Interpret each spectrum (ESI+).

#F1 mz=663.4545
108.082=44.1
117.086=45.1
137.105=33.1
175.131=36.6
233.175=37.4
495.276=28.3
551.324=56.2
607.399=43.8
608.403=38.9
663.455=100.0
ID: Ion formula C42H64O4P+; adduct and structure open. This scan alone may not settle the call. Some main peaks are unassigned, so the spectrum may be mixed. tR 6.3 min.

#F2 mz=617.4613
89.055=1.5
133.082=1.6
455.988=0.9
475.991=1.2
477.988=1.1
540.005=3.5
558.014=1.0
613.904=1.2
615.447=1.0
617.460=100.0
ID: Tentative composition C32H66NaO9+. This ion alone may not settle the call. tR 5.6 min.

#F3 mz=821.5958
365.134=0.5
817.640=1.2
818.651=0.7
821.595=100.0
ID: Tentative composition C42H86NaO13+. This ion alone may not settle the call. tR 6.0 min.

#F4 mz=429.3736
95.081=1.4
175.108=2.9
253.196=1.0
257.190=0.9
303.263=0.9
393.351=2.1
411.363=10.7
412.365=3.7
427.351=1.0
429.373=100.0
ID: Ion C29H49O2+, likely [M+H]+ of C29H48O2; structure open. tR 6.1 min.
Candidates for C29H48O2 [M+H]+, with the chance of each: 0.12 CCC(CCC(C)C1CCC2C3C(=O)C=C4CC(O)CCC4(C)C3CCC12C)C(C)C; 0.08 CCC(CCC(C)C1CCC2C3C(C=O)=C4CC(O)CCC4(C)C3CCC12C)C(C)C; 0.04 Stigmastane-3,6-dione, CCC(CCC(C)C1CCC2C3CC(=O)C4CC(=O)CCC4(C)C3CCC12C)C(C)C; 0.76 other
Peak assignments: 257.190 C18H25O+; 393.351 C29H45+; 411.363 C29H47O+; 429.373 C29H49O2+ (precursor)

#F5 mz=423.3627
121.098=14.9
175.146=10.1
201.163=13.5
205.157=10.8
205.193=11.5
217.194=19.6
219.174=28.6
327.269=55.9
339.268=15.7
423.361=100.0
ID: Ion C30H47O+, likely [M+H]+ of C30H46O; structure open. tR 6.0 min.
Peak assignments: 175.146 C13H19+; 201.163 C15H21+; 205.157 C14H21O+; 205.193 C15H25+; 217.194 C16H25+; 219.174 C15H23O+; 327.269 C23H35O+; 339.268 C24H35O+; 423.361 C30H47O+ (precursor)

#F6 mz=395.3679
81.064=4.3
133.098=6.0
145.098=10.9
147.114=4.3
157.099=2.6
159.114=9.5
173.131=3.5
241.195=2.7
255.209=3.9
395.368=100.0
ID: Tentative composition C29H47+. Likely class: Steroids and steroid derivatives. tR 6.0 min.
Candidates, with the chance of each: 0.19 Ikshusterol, CCC(CCC(C)C1CCC2C3C(O)C=C4CC(O)CCC4(C)C3CCC12C)C(C)C as [M+H-2H2O]+; 0.04 Stigmast-4-ene-3,6-diol, CCC(CCC(C)C1CCC2C3CC(O)C4=CC(O)CCC4(C)C3CCC12C)C(C)C as [M+H-2H2O]+; 0.04 CCC(CCC(C)C1CCC2C3C=CC4=CC=CCC4(C)C3CCC12C)C(C)C as [M+H]+; 0.73 other
Peak assignments: 157.099 C12H13+; 159.114 C12H15+; 173.131 C13H17+; 241.195 C18H25+; 255.209 C19H27+; 395.368 C29H47+ (precursor)

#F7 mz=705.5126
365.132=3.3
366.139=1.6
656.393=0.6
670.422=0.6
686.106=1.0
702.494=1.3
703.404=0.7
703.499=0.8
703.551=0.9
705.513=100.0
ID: Tentative composition C36H74NaO11+. This ion alone may not settle the call. tR 5.6 min.

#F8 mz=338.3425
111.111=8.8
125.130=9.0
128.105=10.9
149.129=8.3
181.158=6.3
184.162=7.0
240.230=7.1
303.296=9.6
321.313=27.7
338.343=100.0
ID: Tentative composition C22H44NO+. tR 5.9 min.

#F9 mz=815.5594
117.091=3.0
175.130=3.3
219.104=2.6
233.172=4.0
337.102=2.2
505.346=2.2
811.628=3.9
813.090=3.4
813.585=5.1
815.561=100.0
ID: Tentative composition C46H81NaO8P+. This ion alone may not settle the call. tR 6.4 min.
Peak assignments: 117.091 C6H13O2+; 175.130 C9H19O3+; 233.172 C12H25O4+; 815.561 C46H81NaO8P+ (precursor)

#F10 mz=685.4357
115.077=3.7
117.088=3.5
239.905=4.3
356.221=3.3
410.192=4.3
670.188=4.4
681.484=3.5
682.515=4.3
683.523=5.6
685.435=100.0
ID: Ion formula C42H63NaO4P+; adduct and structure open. This ion alone may not settle the call. tR 6.3 min.

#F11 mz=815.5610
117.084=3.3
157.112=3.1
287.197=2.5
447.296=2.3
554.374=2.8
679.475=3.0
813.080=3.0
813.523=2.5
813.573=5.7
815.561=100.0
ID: Tentative composition C46H81NaO8P+. This ion alone may not settle the call. tR 6.4 min.

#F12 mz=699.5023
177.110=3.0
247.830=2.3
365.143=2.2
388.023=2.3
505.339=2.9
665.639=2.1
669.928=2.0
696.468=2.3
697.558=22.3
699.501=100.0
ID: Reads as inorganic or metal-containing ion. This scan alone may not settle the call. tR 6.3 min.

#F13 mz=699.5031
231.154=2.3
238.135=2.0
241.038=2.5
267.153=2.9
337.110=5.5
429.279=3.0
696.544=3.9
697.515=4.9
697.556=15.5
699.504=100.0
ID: Reads as inorganic or metal-containing ion. This scan alone may not settle the call. tR 6.3 min.

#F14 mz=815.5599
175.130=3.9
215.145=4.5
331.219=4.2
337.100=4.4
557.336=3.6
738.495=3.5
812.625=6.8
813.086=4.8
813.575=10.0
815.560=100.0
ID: Tentative composition C46H81NaO8P+. This ion alone may not settle the call. tR 6.4 min.

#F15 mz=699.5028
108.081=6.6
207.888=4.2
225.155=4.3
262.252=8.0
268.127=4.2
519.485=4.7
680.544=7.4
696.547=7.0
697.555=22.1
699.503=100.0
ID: Reads as inorganic or metal-containing ion. This scan alone may not settle the call. tR 6.2 min.

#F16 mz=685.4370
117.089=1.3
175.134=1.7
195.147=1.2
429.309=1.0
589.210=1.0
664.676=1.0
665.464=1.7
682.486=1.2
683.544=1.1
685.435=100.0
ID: Ion formula C42H63NaO4P+; adduct and structure open. This ion alone may not settle the call. tR 6.4 min.

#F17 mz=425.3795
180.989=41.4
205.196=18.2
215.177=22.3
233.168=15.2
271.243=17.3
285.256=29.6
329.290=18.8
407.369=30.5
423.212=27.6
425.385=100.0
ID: Precursor loses H2O to 407.369. No confident formula. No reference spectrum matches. tR 6.5 min.

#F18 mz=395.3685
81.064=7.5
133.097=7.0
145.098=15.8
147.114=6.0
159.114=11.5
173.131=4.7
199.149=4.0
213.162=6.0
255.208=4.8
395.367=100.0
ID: Tentative composition C29H47+. tR 6.0 min.

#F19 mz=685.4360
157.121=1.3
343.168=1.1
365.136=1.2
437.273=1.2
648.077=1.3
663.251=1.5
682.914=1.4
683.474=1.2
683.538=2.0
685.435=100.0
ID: Ion formula C42H63NaO4P+; adduct and structure open. This ion alone may not settle the call. tR 6.4 min.

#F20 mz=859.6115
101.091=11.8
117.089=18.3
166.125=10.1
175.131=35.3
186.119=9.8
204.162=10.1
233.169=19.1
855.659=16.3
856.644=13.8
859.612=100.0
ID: No confident formula. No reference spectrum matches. tR 6.5 min.

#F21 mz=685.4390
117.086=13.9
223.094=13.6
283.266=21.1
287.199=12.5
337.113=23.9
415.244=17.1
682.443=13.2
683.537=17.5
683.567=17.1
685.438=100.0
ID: Ion formula C42H63NaO4P+; adduct and structure open. This ion alone may not settle the call. tR 6.3 min.

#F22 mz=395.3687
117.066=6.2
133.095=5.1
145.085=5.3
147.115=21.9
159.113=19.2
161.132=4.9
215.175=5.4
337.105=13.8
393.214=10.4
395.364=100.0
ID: Tentative composition C29H47+. This scan alone may not settle the call. tR 6.7 min.

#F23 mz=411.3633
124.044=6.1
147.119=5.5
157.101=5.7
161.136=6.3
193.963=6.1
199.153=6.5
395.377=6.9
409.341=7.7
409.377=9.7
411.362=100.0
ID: Tentative composition C29H47O+. This scan alone may not settle the call. tR 6.6 min.

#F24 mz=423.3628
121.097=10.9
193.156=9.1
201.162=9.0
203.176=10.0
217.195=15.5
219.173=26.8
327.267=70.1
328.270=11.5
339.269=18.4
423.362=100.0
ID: Ion C30H47O+, likely [M+H]+ of C30H46O; structure open. tR 6.0 min.
Peak assignments: 193.156 C13H21O+; 201.162 C15H21+; 217.195 C16H25+; 219.173 C15H23O+; 327.267 C23H35O+; 339.269 C24H35O+; 423.362 C30H47O+ (precursor)

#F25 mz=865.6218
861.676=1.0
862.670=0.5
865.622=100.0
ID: Tentative composition C44H90NaO14+. This ion alone may not settle the call. tR 5.9 min.

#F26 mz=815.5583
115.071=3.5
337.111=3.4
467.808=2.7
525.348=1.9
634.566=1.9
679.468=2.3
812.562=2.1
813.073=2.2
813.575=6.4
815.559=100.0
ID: Tentative composition C46H81NaO8P+. This ion alone may not settle the call. tR 6.4 min.

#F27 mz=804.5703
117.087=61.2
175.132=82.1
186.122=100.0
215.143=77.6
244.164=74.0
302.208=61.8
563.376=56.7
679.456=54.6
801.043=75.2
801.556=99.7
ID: Tentative composition C45H79N3O7P+. This ion alone may not settle the call. tR 6.4 min.
Peak assignments: 175.132 C9H19O3+; 186.122 C8H16N3O2+; 215.143 C15H19O+; 244.164 C11H22N3O3+; 563.376 C28H56N2O7P+

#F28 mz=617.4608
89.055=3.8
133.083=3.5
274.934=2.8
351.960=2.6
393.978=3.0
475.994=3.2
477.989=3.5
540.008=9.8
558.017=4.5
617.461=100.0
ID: Ion formula C32H66NaO9+; adduct and structure open. This ion alone may not settle the call. tR 5.7 min.

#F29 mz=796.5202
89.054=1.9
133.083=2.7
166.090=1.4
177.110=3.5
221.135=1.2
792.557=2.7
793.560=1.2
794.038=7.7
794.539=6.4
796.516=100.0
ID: Tentative composition C45H76NNaO7P+. This ion alone may not settle the call. tR 5.7 min.

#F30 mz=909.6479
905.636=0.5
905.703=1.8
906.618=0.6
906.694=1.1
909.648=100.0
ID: Tentative composition C46H94NaO15+. This ion alone may not settle the call. tR 5.9 min.

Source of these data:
Organism: Homo sapiens
MS platform: maXis
Study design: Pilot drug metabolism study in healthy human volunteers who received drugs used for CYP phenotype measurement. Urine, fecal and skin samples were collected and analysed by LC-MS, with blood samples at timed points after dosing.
Material: skin
Clinical group: healthy
Title: DrugMetabolism
